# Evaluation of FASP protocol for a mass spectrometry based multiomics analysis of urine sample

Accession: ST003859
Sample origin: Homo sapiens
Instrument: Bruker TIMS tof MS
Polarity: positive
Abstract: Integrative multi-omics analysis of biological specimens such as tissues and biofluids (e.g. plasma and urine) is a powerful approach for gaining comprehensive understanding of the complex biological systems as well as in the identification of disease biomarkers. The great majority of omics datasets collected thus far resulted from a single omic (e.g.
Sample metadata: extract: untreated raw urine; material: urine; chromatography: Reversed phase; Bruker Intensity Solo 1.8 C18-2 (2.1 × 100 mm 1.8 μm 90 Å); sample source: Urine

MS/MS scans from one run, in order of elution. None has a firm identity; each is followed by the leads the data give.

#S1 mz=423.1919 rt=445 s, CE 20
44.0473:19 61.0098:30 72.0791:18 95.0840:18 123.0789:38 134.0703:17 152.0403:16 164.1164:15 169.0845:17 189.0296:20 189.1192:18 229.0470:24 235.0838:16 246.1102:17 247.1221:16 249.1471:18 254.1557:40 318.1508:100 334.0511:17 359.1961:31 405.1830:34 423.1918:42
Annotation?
Mass differences fit H2O to 405.1830. By mass alone: 72.0791 C4H10N+. Ranked ion formulas (unconfirmed): C21H31N2O5S+ (91% of fragment height).

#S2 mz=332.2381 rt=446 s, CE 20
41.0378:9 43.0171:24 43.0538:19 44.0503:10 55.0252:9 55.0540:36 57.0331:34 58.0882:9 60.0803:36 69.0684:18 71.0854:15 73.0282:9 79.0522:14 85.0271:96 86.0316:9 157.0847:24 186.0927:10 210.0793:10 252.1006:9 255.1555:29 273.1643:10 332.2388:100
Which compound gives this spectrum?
Ion formula probably C17H34NO5+. This scan alone may not settle the call.
Annotated peaks: 41.0378 C3H5+; 43.0171 C2H3O+; 43.0538 C3H7+; 44.0503 C2H6N+; 55.0540 C4H7+; 57.0331 C3H5O+; 60.0803 C3H10N+; 69.0684 C5H9+; 71.0854 C5H11+; 73.0282 C3H5O2+; 79.0522 C6H7+; 85.0271 C4H5O2+; 157.0847 C8H13O3+; 255.1555 C14H23O4+ loss of C3H11NO; 332.2388 C17H34NO5+ (precursor)

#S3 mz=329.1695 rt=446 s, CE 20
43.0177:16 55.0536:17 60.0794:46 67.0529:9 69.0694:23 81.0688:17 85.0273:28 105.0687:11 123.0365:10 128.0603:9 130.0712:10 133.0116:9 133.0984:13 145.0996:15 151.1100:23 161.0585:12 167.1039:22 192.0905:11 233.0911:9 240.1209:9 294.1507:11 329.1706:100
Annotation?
Ion formula C20H25O4+; adduct and structure open. This scan alone may not settle the call.
Annotated peaks: 43.0177 C2H3O+; 55.0536 C4H7+; 67.0529 C5H7+; 69.0694 C5H9+; 81.0688 C6H9+; 85.0273 C4H5O2+; 105.0687 C8H9+; 145.0996 C11H13+; 151.1100 C10H15O+; 161.0585 C10H9O2+; 167.1039 C10H15O2+; 329.1706 C20H25O4+ (precursor)
Structure candidates for C20H24O4 [M+H]+, most likely first: Crocetin, CC(C=CC=C(C)C(=O)O)=CC=CC=C(C)C=CC=C(C)C(=O)O 0.13; other 0.87

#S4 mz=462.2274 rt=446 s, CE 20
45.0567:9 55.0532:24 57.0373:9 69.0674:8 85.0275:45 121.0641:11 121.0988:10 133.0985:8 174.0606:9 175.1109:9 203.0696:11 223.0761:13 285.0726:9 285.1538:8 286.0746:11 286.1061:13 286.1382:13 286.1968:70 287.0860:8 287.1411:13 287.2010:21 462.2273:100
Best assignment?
Ion formula probably C21H36NO10+. This scan alone may not settle the call.
Annotated peaks: 55.0532 C4H7+; 85.0275 C4H5O2+; 121.0641 C8H9O+; 121.0988 C9H13+; 175.1109 C12H15O+; 203.0696 C12H11O3+; 223.0761 C15H11O2+; 285.1538 C11H25O8+; 286.0746 C8H16NO10+; 286.1968 C15H28NO4+; 462.2273 C21H36NO10+ (precursor)

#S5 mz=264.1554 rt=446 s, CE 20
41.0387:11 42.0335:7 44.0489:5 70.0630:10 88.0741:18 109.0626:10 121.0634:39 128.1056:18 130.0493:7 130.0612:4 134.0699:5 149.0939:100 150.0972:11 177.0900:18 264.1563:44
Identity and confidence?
Ion C15H22NO3+, likely [M+H]+ of C15H21NO3; structure open.
Annotated peaks: 41.0387 C3H5+; 42.0335 C2H4N+; 44.0489 C2H6N+; 70.0630 C4H8N+; 88.0741 C4H10NO+; 109.0626 C7H9O+; 121.0634 C8H9O+; 128.1056 C7H14NO+; 130.0493 C5H8NO3+; 149.0939 C10H13O+; 177.0900 C11H13O2+ loss of C4H9NO; 264.1563 C15H22NO3+ (precursor)
Structure candidates for C15H21NO3 [M+H]+, most likely first: 1-(4-methoxyphenyl)-2-methyl-2-morpholin-4-ylpropan-1-one, COc1ccc(C(=O)C(C)(C)N2CCOCC2)cc1 0.40; 1-(3-methoxyphenyl)-2-methyl-2-morpholin-4-ylpropan-1-one, COc1cccc(C(=O)C(C)(C)N2CCOCC2)c1 0.03; other 0.57

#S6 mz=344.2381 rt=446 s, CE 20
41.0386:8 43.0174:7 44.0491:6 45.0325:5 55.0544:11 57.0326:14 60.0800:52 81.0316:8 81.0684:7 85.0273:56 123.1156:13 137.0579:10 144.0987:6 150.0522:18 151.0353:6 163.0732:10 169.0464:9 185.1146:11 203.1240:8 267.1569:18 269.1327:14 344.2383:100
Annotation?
Tentatively the lipid CAR 11:1;O (C18H33NO5, [M+H]+).
Annotated peaks: 41.0386 C3H5+; 43.0174 C2H3O+; 44.0491 C2H6N+; 45.0325 C2H5O+; 55.0544 C4H7+; 57.0326 C3H5O+; 60.0800 C3H10N+; 81.0316 C5H5O+; 81.0684 C6H9+; 85.0273 C4H5O2+; 123.1156 C9H15+; 137.0579 C8H9O2+; 163.0732 C10H11O2+; 185.1146 C10H17O3+; 267.1569 C15H23O4+ loss of C3H11NO; 344.2383 C18H34NO5+ (precursor)

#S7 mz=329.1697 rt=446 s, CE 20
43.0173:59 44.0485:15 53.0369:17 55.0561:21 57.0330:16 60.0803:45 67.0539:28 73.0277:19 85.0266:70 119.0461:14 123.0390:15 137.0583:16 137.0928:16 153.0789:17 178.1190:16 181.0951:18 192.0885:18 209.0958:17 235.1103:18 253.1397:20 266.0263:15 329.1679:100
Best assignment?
By mass alone: 73.0277 C3H5O2+, 60.0803 C3H10N+, 57.0330 C3H5O+, 44.0485 C2H6N+, 43.0173 C2H3O+. Ranked ion formulas (unconfirmed): C15H25N2O6+ (82% of fragment height).

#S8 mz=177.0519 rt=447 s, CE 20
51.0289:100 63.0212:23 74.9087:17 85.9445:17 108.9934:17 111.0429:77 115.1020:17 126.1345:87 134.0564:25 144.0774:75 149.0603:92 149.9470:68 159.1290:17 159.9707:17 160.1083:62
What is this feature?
Ion formula probably C10H9O3+. This scan alone may not settle the call. Some main peaks are unassigned, so the spectrum may be mixed.

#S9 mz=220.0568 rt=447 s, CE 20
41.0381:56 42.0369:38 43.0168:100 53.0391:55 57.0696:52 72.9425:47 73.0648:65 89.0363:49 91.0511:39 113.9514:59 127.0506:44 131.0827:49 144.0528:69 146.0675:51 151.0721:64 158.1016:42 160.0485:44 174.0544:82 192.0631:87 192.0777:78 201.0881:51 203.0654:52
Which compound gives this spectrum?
Ion formula C11H10NO4+; adduct and structure open. This scan alone may not settle the call. Some main peaks are unassigned, so the spectrum may be mixed.

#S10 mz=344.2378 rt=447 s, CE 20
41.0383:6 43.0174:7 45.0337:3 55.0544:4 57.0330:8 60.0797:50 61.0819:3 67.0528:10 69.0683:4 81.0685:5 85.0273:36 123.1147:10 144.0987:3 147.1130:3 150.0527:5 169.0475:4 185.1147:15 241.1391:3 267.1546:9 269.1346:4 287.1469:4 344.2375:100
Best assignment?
Tentatively the lipid CAR 11:1;O (C18H33NO5, [M+H]+).
Annotated peaks: 41.0383 C3H5+; 43.0174 C2H3O+; 45.0337 C2H5O+; 55.0544 C4H7+; 57.0330 C3H5O+; 60.0797 C3H10N+; 67.0528 C5H7+; 69.0683 C5H9+; 81.0685 C6H9+; 85.0273 C4H5O2+; 123.1147 C9H15+; 150.0527 C8H8NO2+; 169.0475 C8H9O4+; 185.1147 C10H17O3+; 267.1546 C15H23O4+ loss of C3H11NO; 344.2375 C18H34NO5+ (precursor)

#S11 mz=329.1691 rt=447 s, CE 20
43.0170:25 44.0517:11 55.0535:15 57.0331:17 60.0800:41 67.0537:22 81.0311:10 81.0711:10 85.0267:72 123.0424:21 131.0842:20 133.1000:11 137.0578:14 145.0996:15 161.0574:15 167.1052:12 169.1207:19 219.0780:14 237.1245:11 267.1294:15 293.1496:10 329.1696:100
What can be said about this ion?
Ion formula C20H25O4+; adduct and structure open. This scan alone may not settle the call.
Annotated peaks: 43.0170 C2H3O+; 55.0535 C4H7+; 57.0331 C3H5O+; 67.0537 C5H7+; 81.0711 C6H9+; 85.0267 C4H5O2+; 123.0424 C7H7O2+; 131.0842 C10H11+; 133.1000 C10H13+; 137.0578 C8H9O2+; 145.0996 C11H13+; 161.0574 C10H9O2+; 167.1052 C10H15O2+; 169.1207 C10H17O2+; 237.1245 C17H17O+ loss of C3H8O3; 293.1496 C20H21O2+ loss of 2 H2O; 329.1696 C20H25O4+ (precursor)
Structure candidates for C20H24O4 [M+H]+, most likely first: Crocetin, CC(C=CC=C(C)C(=O)O)=CC=CC=C(C)C=CC=C(C)C(=O)O 0.12; other 0.88

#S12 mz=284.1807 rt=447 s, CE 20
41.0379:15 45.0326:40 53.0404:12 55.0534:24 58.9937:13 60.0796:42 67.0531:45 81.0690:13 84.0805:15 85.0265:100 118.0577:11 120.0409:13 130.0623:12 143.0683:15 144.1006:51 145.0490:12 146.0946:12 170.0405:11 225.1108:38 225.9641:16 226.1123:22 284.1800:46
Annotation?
Ion formula C15H26NO4+; adduct and structure open. Likely class: Fatty Acyls. This scan alone may not settle the call.
Annotated peaks: 41.0379 C3H5+; 45.0326 C2H5O+; 55.0534 C4H7+; 60.0796 C3H10N+; 67.0531 C5H7+; 81.0690 C6H9+; 84.0805 C5H10N+; 85.0265 C4H5O2+; 143.0683 C7H11O3+; 144.1006 C7H14NO2+; 145.0490 C6H9O4+; 146.0946 C10H12N+; 225.1108 C12H17O4+ loss of C3H9N

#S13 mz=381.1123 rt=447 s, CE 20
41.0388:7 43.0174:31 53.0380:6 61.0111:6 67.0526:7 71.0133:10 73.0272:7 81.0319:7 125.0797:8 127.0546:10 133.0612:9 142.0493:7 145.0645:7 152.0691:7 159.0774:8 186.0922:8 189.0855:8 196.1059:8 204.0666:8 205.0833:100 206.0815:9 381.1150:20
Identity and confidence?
Mass differences fit C6H8O6 to 205.0833. By mass alone: 73.0272 C3H5O2+, 71.0133 C3H3O2+, 43.0174 C2H3O+, 41.0388 C3H5+. Ranked ion formulas (unconfirmed): C13H21N2O11+ (96% of fragment height).

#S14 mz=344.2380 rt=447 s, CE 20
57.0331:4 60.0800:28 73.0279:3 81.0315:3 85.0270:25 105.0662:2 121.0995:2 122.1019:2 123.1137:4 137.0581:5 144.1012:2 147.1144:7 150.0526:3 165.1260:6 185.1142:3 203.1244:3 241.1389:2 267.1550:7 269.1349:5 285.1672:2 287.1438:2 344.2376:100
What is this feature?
Tentatively the lipid CAR 11:1;O (C18H33NO5, [M+H]+).
Annotated peaks: 57.0331 C3H5O+; 60.0800 C3H10N+; 73.0279 C3H5O2+; 81.0315 C5H5O+; 85.0270 C4H5O2+; 121.0995 C9H13+; 137.0581 C8H9O2+; 144.1012 C7H14NO2+; 147.1144 C11H15+; 150.0526 C8H8NO2+; 165.1260 C11H17O+; 185.1142 C10H17O3+; 203.1244 C10H19O4+; 267.1550 C15H23O4+ loss of C3H11NO; 285.1672 C15H25O5+ loss of C3H9N; 344.2376 C18H34NO5+ (precursor)

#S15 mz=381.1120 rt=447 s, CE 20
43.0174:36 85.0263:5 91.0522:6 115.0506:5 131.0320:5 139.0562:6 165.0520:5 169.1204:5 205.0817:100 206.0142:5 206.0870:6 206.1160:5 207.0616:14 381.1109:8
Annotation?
Mass differences fit C6H8O6 to 205.0817. By mass alone: 43.0174 C2H3O+.

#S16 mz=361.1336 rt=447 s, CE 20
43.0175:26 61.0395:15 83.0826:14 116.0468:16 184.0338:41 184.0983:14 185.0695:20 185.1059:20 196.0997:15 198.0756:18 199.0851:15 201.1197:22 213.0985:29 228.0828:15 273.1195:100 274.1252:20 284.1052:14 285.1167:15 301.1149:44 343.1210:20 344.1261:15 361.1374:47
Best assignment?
Mass differences fit H2O to 343.1210, C2H4O2 to 301.1149. By mass alone: 43.0175 C2H3O+. Ranked ion formulas (unconfirmed): C13H21N4O8+ (87% of fragment height); C16H22N2NaO6+ (92% of fragment height).

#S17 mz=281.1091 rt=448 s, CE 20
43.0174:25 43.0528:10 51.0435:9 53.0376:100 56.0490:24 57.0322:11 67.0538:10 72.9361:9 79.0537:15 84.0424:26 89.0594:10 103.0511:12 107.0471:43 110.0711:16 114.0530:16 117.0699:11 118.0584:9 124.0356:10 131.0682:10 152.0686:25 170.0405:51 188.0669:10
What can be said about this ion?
Mass differences fit C5H7NO3 to 152.0686. By mass alone: 89.0594 C4H9O2+, 57.0322 C3H5O+, 56.0490 C3H6N+, 43.0528 C3H7+, 43.0174 C2H3O+.

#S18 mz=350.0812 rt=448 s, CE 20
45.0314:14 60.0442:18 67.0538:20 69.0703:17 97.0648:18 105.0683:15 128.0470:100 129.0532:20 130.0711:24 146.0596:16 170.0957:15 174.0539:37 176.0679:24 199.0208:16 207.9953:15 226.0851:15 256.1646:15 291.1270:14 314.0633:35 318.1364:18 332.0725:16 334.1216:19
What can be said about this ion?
Ion C16H16NO8+, likely [M+H]+ of C16H15NO8; structure open. This scan alone may not settle the call.
Annotated peaks: 45.0314 C2H5O+; 60.0442 C2H6NO+; 67.0538 C5H7+; 69.0703 C5H9+; 97.0648 C6H9O+; 105.0683 C8H9+; 146.0596 C9H8NO+; 170.0957 C12H12N+; 174.0539 C10H8NO2+; 176.0679 C10H10NO2+; 199.0208 C8H7O6+; 226.0851 C14H12NO2+; 314.0633 C16H12NO6+ loss of 2 H2O; 332.0725 C16H14NO7+ loss of H2O

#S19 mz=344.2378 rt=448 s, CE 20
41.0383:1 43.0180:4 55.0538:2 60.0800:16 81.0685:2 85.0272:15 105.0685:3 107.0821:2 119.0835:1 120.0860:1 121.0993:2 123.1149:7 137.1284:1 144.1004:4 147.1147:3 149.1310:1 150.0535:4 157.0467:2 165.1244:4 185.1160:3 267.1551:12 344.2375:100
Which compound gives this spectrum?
Tentatively the lipid CAR 11:1;O (C18H33NO5, [M+H]+).
Annotated peaks: 41.0383 C3H5+; 43.0180 C2H3O+; 55.0538 C4H7+; 60.0800 C3H10N+; 81.0685 C6H9+; 85.0272 C4H5O2+; 105.0685 C8H9+; 119.0835 C9H11+; 121.0993 C9H13+; 123.1149 C9H15+; 144.1004 C7H14NO2+; 147.1147 C11H15+; 149.1310 C11H17+; 150.0535 C8H8NO2+; 185.1160 C10H17O3+; 267.1551 C15H23O4+ loss of C3H11NO; 344.2375 C18H34NO5+ (precursor)

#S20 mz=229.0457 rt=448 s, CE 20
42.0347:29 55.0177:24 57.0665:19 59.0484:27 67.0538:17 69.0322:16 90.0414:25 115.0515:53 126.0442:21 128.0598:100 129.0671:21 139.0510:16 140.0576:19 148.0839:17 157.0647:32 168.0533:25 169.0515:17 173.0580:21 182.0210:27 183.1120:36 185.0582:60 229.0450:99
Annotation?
Ion formula probably C11H10NaO4+.
Annotated peaks: 55.0177 C3H3O+; 59.0484 C3H7O+; 67.0538 C5H7+; 185.0582 C10H10NaO2+ loss of CO2; 229.0450 C11H10NaO4+ (precursor)

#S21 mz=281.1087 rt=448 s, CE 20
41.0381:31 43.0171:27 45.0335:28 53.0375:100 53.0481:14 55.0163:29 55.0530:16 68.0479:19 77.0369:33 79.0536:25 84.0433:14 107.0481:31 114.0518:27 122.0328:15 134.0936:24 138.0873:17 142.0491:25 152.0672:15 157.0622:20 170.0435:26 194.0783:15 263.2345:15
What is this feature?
Mass differences fit C5H7NO3 to 152.0672. By mass alone: 55.0530 C4H7+, 55.0163 C3H3O+, 45.0335 C2H5O+, 43.0171 C2H3O+, 41.0381 C3H5+.

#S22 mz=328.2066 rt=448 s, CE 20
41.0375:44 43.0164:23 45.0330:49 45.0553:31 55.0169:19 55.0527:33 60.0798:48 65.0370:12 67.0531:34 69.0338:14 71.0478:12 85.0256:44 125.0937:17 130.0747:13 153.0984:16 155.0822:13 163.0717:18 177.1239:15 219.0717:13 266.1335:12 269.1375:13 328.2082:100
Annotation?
Ion formula probably C17H30NO5+. This scan alone may not settle the call.
Annotated peaks: 41.0375 C3H5+; 43.0164 C2H3O+; 45.0330 C2H5O+; 55.0169 C3H3O+; 55.0527 C4H7+; 60.0798 C3H10N+; 65.0370 C5H5+; 67.0531 C5H7+; 69.0338 C4H5O+; 71.0478 C4H7O+; 125.0937 C8H13O+; 269.1375 C14H21O5+ loss of C3H9N; 328.2082 C17H30NO5+ (precursor)
